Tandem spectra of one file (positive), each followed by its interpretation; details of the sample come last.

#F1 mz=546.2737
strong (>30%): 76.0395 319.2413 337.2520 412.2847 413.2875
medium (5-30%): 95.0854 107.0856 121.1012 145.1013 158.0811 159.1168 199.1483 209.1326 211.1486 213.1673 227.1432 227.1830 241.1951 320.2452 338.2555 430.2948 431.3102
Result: [M+H]+ of C26H43NO9S; a weak lead is CC(CCC(=O)NCC(=O)O)C1CCC2C3C(O)CC4CC(OS(=O)(=O)O)CCC4(C)C3CC(O)C12C or something close to it. Estimated probability 0.52. It comes off at 3.5 min.
Structure candidates for C26H43NO9S [M+H]+, most likely first: CC(CCC(=O)NCC(=O)O)C1CCC2C3C(O)CC4CC(OS(=O)(=O)O)CCC4(C)C3CC(O)C12C: 20% | CC(CCC(=O)NCC(=O)O)C1CCC2C3C(OS(=O)(=O)O)CC4CC(O)CCC4(C)C3CC(O)C12C: 6% | other: 74%
Assigned peaks: 412.2847 C23H40O6+• | 337.2520 C24H33O+ | 319.2413 C24H31+ | 241.1951 C18H25+ | 227.1830 C14H27S+ | 227.1432 C16H19O+ | 213.1673 C13H25S+ | 211.1486 C16H19+ | 209.1326 C16H17+ | 199.1483 C15H19+ | 159.1168 C12H15+ | 158.0811 C7H12NO3+ | 145.1013 C11H13+ | 121.1012 C9H13+ | 107.0856 C8H11+ | 95.0854 C7H11+ | 76.0395 C2H6NO2+

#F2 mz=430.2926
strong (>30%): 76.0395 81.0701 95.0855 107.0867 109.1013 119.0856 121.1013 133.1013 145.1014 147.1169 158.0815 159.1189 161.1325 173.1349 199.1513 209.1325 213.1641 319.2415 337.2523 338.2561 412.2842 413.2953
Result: Composition C26H40NO4+; not identified further. This scan alone may not settle the call. Estimated probability 0.94. It comes off at 3.5 min.
Assigned peaks: 413.2953 C26H39NO3+• | 412.2842 C26H38NO3+ (loss of H2O) | 337.2523 C24H33O+ (loss of C2H7NO3) | 319.2415 C24H31+ | 213.1641 C16H21+ | 209.1325 C16H17+ | 161.1325 C12H17+ | 158.0815 C7H12NO3+ | 147.1169 C11H15+ | 145.1014 C11H13+ | 133.1013 C10H13+ | 121.1013 C9H13+ | 119.0856 C9H11+ | 109.1013 C8H13+ | 95.0855 C7H11+ | 81.0701 C6H9+ | 76.0395 C2H6NO2+

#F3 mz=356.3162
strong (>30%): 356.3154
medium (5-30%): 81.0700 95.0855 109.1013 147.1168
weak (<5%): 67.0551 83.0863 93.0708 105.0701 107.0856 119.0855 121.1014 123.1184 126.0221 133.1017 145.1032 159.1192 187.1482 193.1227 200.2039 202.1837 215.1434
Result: Tentative composition C21H42NO3+. Estimated probability 0.61. It comes off at 3.5 min.
Assigned peaks: 356.3154 C21H42NO3+ (precursor) | 193.1227 C12H17O2+ | 187.1482 C14H19+ | 147.1168 C11H15+ | 133.1017 C10H13+ | 121.1014 C9H13+ | 119.0855 C9H11+ | 109.1013 C8H13+ | 107.0856 C8H11+ | 105.0701 C8H9+ | 95.0855 C7H11+ | 93.0708 C7H9+ | 83.0863 C6H11+ | 81.0700 C6H9+ | 67.0551 C5H7+

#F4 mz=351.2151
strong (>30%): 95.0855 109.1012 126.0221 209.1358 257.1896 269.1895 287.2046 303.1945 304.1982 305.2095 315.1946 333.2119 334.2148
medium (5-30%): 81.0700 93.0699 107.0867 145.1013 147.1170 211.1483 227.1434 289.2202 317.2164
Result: Precursor loses 2 H2O to 315.1946, CH2O2 to 305.2095. By mass alone: 147.1170 C11H15+, 145.1013 C11H13+, 109.1012 C8H13+, 95.0855 C7H11+, 93.0699 C7H9+, 81.0700 C6H9+. Formula: undetermined. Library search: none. It comes off at 3.5 min.

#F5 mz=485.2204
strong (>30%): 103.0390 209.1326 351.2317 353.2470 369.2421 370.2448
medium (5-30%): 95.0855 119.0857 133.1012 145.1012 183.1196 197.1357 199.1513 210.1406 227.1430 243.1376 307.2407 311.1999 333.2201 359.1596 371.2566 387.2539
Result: Likely formula C24H36O8S ([M+H]+, ion C24H37O8S+). Estimated probability 0.86. It comes off at 3.5 min.
Assigned peaks: 387.2539 C24H35O4+ (loss of H2O4S) | 311.1999 C21H27O2+ | 307.2407 C23H31+ | 243.1376 C16H19O2+ | 227.1430 C16H19O+ | 210.1406 C16H18+• | 209.1326 C16H17+ | 199.1513 C12H23S+ | 197.1357 C12H21S+ | 183.1196 C11H19S+ | 145.1012 C11H13+ | 133.1012 C10H13+ | 119.0857 C9H11+ | 103.0390 C4H7O3+ | 95.0855 C7H11+

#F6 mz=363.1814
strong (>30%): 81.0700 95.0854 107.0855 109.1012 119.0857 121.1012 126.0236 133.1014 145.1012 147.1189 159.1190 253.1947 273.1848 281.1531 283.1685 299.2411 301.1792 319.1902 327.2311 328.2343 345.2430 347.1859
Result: Likely formula C20H26O6 ([M+H]+, ion C20H27O6+). This scan alone may not settle the call. Estimated probability 0.75. It comes off at 3.6 min.
Assigned peaks: 319.1902 C19H27O4+ (loss of CO2) | 301.1792 C19H25O3+ (loss of CH2O3) | 283.1685 C19H23O2+ (loss of CH4O4) | 281.1531 C19H21O2+ (loss of CH6O4) | 273.1848 C18H25O2+ (loss of C2H2O4) | 145.1012 C11H13+ | 133.1014 C10H13+ | 121.1012 C9H13+ | 119.0857 C9H11+ | 109.1012 C8H13+ | 107.0855 C8H11+ | 95.0854 C7H11+ | 81.0700 C6H9+

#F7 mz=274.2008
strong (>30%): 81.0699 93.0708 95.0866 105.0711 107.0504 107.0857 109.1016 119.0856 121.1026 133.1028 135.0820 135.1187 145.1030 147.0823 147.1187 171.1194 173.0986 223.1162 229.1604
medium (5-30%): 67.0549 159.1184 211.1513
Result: Tentative composition C14H28NO4+. This scan alone may not settle the call. It comes off at 3.6 min.

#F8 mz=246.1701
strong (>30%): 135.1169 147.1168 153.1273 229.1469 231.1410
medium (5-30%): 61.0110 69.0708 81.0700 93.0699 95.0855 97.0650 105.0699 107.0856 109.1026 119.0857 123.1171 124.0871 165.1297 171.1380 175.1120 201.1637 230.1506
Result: Tentative composition C12H24NO4+. It comes off at 3.6 min.

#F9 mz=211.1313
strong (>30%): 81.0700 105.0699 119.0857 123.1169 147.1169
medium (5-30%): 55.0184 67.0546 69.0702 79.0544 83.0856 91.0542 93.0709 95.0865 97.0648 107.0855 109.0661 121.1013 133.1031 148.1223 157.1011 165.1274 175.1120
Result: Tentatively the lipid FA 12:2;O2 (C12H20O4, [M+H-H2O]+). Estimated probability 0.51. It comes off at 3.6 min.
Assigned peaks: 175.1120 C12H15O+ (loss of 2 H2O) | 165.1274 C11H17O+ (loss of CH2O2) | 157.1011 C12H13+ (loss of 3 H2O) | 147.1169 C11H15+ (loss of CH2O2 + H2O) | 123.1169 C9H15+ (loss of C3H4O3) | 121.1013 C9H13+ (loss of C3H6O3) | 119.0857 C9H11+ (loss of C3H8O3) | 107.0855 C8H11+ | 105.0699 C8H9+ | 97.0648 C6H9O+ | 95.0865 C7H11+ | 93.0709 C7H9+ | 91.0542 C7H7+ | 83.0856 C6H11+ | 81.0700 C6H9+ | 79.0544 C6H7+ | 69.0702 C5H9+ | 67.0546 C5H7+ | 55.0184 C3H3O+

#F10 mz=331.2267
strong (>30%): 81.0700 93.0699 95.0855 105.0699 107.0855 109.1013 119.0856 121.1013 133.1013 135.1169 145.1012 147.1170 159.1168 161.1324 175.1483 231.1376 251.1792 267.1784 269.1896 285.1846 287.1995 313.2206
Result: Precursor loses C2H6O to 285.1846. By mass alone: 161.1324 C12H17+, 159.1168 C12H15+, 147.1170 C11H15+, 145.1012 C11H13+, 135.1169 C10H15+, 133.1013 C10H13+, 121.1013 C9H13+, 119.0856 C9H11+, 109.1013 C8H13+, 107.0855 C8H11+, 105.0699 C8H9+, 95.0855 C7H11+, 93.0699 C7H9+, 81.0700 C6H9+. Formula: undetermined. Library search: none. It comes off at 3.6 min.

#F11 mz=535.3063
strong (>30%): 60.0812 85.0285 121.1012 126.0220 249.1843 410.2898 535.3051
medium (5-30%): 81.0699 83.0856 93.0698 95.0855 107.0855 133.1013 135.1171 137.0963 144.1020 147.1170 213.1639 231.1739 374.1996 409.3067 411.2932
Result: Likely formula C25H46N2O8S ([M+H]+, ion C25H47N2O8S+). Estimated probability 0.83. It comes off at 3.6 min.
Structure candidates for C25H46N2O8S [M+H]+, most likely first: C[N+](C)(C)CC(CC(=O)[O-])OC(=O)CCCCCCCC=CCCCCCC(=O)NCCS(=O)(=O)O (in silico): 18% | other: 82%
Assigned peaks: 535.3051 C25H47N2O8S+ (precursor) | 410.2898 C23H40NO5+ | 374.1996 C18H32NO5S+ | 249.1843 C16H25O2+ | 231.1739 C16H23O+ | 213.1639 C16H21+ | 147.1170 C11H15+ | 144.1020 C7H14NO2+ | 137.0963 C9H13O+ | 135.1171 C10H15+ | 133.1013 C10H13+ | 126.0220 C2H8NO3S+ | 121.1012 C9H13+ | 107.0855 C8H11+ | 95.0855 C7H11+ | 93.0698 C7H9+ | 85.0285 C4H5O2+ | 83.0856 C6H11+ | 81.0699 C6H9+ | 60.0812 C3H10N+

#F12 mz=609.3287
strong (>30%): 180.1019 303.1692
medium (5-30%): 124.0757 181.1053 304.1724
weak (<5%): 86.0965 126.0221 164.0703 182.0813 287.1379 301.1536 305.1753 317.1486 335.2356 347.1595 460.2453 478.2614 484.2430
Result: Tentative composition C33H45N4O7+. Estimated probability 0.87. It comes off at 3.6 min.
Assigned peaks: 303.1692 C17H23N2O3+ | 180.1019 C10H14NO2+ | 124.0757 C7H10NO+

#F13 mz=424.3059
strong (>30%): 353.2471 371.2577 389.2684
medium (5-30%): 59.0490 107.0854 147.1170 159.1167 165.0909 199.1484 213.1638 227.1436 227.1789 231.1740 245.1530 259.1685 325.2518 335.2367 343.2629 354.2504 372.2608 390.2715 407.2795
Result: Likely 3-alpha-7-beta-12-keto, CC(CCC(=O)O)C1CCC2C3C(O)CC4CC(O)CCC4(C)C3CC(=O)C12C or a close isomer (C24H38O5, [M+NH4]+). Estimated probability 0.85. It comes off at 3.7 min.
Structure candidates for C24H38O5 [M+NH4]+, most likely first: 3-alpha-7-beta-12-keto, CC(CCC(=O)O)C1CCC2C3C(O)CC4CC(O)CCC4(C)C3CC(=O)C12C: 47% | CC(CCC(=O)O)C1CCC2C3C(=O)C(O)C4CC(O)CCC4(C)C3CCC12C: 5% | 3alpha,12beta-Dihydroxy-11-oxo-5beta-cholan-24-oic Acid, CC(CCC(=O)O)C1CCC2C3CCC4CC(O)CCC4(C)C3C(=O)C(O)C12C: 4% | CC(CCC(=O)O)C1CCC2C3OC(=O)CC4CC(O)CCC4(C)C3CCC12C: 3% | CC(CCC(=O)O)C1CC(=O)C2C3CCC4CC(O)CCC4(C)C3CC(O)C12C: 3% | other: 38%
Assigned peaks: 407.2795 C24H39O5+ (loss of NH3) | 389.2684 C24H37O4+ (loss of H2O + NH3) | 371.2577 C24H35O3+ (loss of 2 H2O + NH3) | 353.2471 C24H33O2+ (loss of H9NO3) | 343.2629 C23H35O2+ (loss of CH7NO3) | 335.2367 C24H31O+ (loss of H11NO4) | 325.2518 C23H33O+ (loss of CH9NO4) | 231.1740 C16H23O+ | 227.1789 C17H23+ | 227.1436 C16H19O+ | 213.1638 C16H21+ | 199.1484 C15H19+ | 165.0909 C10H13O2+ | 159.1167 C12H15+ | 147.1170 C11H15+ | 107.0854 C8H11+ | 59.0490 C3H7O+

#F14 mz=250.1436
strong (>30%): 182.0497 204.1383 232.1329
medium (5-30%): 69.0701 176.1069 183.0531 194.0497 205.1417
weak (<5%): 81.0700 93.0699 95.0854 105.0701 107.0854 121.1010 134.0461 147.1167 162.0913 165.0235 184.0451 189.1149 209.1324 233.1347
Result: Composition C14H20NO3+; not identified further. Estimated probability 1.00. It comes off at 3.7 min.
Assigned peaks: 232.1329 C14H18NO2+ (loss of H2O) | 204.1383 C13H18NO+ (loss of CH2O2) | 176.1069 C11H14NO+ (loss of C3H6O2) | 69.0701 C5H9+

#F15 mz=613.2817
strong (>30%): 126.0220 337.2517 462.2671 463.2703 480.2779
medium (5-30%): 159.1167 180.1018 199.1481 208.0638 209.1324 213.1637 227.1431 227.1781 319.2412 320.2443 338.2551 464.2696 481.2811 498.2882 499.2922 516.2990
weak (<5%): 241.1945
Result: [M+NH4]+ of C26H45NO10S2; a weak lead is 3-Sulfocholyltaurine, CC(CCC(=O)NCCS(=O)(=O)O)C1CCC2C3C(O)CC4CC(OS(=O)(=O)O)CCC4(C)C3CC(O)C12C or something close to it. Likely class: Steroids and steroid derivatives. Estimated probability 0.52. It comes off at 3.7 min.
Structure candidates for C26H45NO10S2 [M+NH4]+, most likely first: 3-Sulfocholyltaurine, CC(CCC(=O)NCCS(=O)(=O)O)C1CCC2C3C(O)CC4CC(OS(=O)(=O)O)CCC4(C)C3CC(O)C12C: 28% | CC(CCC(=O)NCCS(=O)(=O)O)C1CCC2C3C(OS(=O)(=O)O)CC4CC(O)CCC4(C)C3CC(O)C12C: 14% | CC(CCC(=O)NCCS(=O)(=O)O)C1CCC2C3C(O)CC4CC(O)CCC4(C)C3CC(OS(=O)(=O)O)C12C (in silico): 3% | other: 55%
Assigned peaks: 516.2990 C26H46NO7S+ (loss of H3NO3S) | 480.2779 C22H42NO10+ | 462.2671 C22H40NO9+ | 241.1945 C18H25+ | 227.1781 C17H23+ | 227.1431 C16H19O+ | 213.1637 C16H21+ | 208.0638 C7H14NO4S+ | 199.1481 C15H19+ | 180.1018 C10H14NO2+ | 159.1167 C12H15+ | 126.0220 C2H8NO3S+

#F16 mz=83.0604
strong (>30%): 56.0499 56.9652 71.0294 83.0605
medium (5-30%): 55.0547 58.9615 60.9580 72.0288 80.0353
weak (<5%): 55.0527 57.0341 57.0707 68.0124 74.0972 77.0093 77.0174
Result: Composition C4H7N2+; not identified further. This scan alone may not settle the call. It comes off at 3.7 min.

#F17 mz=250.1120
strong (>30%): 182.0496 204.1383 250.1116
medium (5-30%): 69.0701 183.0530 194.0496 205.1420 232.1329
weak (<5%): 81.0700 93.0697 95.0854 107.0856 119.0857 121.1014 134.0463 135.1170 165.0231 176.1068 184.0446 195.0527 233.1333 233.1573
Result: [M+H]+ of C11H15N5S; best candidate, uncertain: N-(3-methylbut-2-enyl)-2-methylsulfanyl-7H-purin-6-amine, CSc1nc(NCC=C(C)C)c2[nH]cnc2n1. Estimated probability 0.68. It comes off at 3.7 min.
Structure candidates for C11H15N5S [M+H]+, most likely first: N-(3-methylbut-2-enyl)-2-methylsulfanyl-7H-purin-6-amine, CSc1nc(NCC=C(C)C)c2[nH]cnc2n1: 68% | other: 32%
Assigned peaks: 250.1116 C11H16N5S+ (precursor) | 204.1383 C11H16N4+• | 194.0496 C7H8N5S+ (loss of C4H8) | 182.0496 C6H8N5S+ (loss of C5H8) | 69.0701 C5H9+

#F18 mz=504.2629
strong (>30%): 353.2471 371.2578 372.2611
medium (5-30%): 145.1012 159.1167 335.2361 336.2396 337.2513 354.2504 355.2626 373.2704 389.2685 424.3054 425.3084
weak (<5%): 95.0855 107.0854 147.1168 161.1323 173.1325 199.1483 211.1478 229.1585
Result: Composition C24H42NO8S+; not identified further. This scan alone may not settle the call. It comes off at 3.7 min.

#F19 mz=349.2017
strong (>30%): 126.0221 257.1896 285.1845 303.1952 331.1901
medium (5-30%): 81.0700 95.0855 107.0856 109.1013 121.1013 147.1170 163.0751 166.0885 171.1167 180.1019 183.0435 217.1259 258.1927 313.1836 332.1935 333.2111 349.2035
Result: Likely formula C20H28O5 ([M+H]+, ion C20H29O5+). Estimated probability 0.80. It comes off at 3.7 min.
Assigned peaks: 349.2035 C20H29O5+ (precursor) | 331.1901 C20H27O4+ (loss of H2O) | 303.1952 C19H27O3+ (loss of CH2O2) | 285.1845 C19H25O2+ (loss of CH2O2 + H2O) | 257.1896 C18H25O+ (loss of C2H4O4) | 183.0435 C12H7O2+ | 171.1167 C13H15+ | 163.0751 C10H11O2+ | 147.1170 C11H15+ | 121.1013 C9H13+ | 109.1013 C8H13+ | 107.0856 C8H11+ | 95.0855 C7H11+ | 81.0700 C6H9+

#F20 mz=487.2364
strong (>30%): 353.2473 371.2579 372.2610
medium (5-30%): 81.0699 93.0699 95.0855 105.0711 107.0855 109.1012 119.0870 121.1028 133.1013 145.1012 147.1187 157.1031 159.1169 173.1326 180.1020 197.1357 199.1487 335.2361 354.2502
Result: Composition C24H39O8S+; not identified further. This scan alone may not settle the call. Much of the strong signal is not assigned to this ion. It comes off at 3.7 min.

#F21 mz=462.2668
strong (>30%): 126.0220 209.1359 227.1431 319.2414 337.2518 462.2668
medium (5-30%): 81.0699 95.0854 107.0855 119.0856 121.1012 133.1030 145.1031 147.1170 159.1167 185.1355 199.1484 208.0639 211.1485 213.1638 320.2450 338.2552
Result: Tentative composition C26H40NO4S+. Estimated probability 0.64. It comes off at 3.7 min.
Assigned peaks: 462.2668 C26H40NO4S+ (precursor) | 337.2518 C24H33O+ | 319.2414 C24H31+ | 227.1431 C16H19O+ | 213.1638 C16H21+ | 211.1485 C16H19+ | 209.1359 C13H21S+ | 208.0639 C7H14NO4S+ | 199.1484 C15H19+ | 185.1355 C11H21S+ | 159.1167 C12H15+ | 147.1170 C11H15+ | 126.0220 C2H8NO3S+ | 121.1012 C9H13+ | 119.0856 C9H11+ | 107.0855 C8H11+ | 95.0854 C7H11+ | 81.0699 C6H9+

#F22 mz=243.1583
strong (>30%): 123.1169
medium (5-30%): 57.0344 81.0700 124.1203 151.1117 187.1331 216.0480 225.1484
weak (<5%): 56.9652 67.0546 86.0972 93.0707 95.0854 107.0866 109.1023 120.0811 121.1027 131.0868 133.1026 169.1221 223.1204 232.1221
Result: Likely formula C13H22O4 ([M+H]+, ion C13H23O4+). Estimated probability 0.86. It comes off at 3.7 min.
Assigned peaks: 225.1484 C13H21O3+ (loss of H2O) | 187.1331 C10H19O3+ (loss of C3H4O) | 169.1221 C10H17O2+ (loss of C3H6O2) | 151.1117 C10H15O+ (loss of C3H8O3) | 123.1169 C9H15+ | 81.0700 C6H9+ | 57.0344 C3H5O+

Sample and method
Sample origin: Mus musculus
Mass spectrometer: Q-Exactive
Preparation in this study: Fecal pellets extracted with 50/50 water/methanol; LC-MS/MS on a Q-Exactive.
Run details: medium: high-fat diet; time: collection 3; genotype: LDLR knockout; cage: 12; material: feces; latitude and longitude as deposited: 32.84 N, 117.26 W; extract: 50/50 water/methanol; setting: On counter; dose: 4 weeks; treatment: room air control
Dataset: Mouse Fecal Metabolites
Repository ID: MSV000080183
